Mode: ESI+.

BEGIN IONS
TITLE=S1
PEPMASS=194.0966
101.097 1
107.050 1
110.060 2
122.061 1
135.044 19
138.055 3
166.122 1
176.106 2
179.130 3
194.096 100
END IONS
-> Small ions: 101.097 C6H13O+. It comes off at 331 s.

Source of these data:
Source given for the study: environmental samples
MS platform: Q Exactive
Preparation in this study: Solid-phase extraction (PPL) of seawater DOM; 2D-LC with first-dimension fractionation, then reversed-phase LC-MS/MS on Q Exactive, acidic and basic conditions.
Sample: setting: surface seawater, pier; method: acidic mobile phase; material: seawater dissolved organic matter
Study: 2D-DOM I
Repository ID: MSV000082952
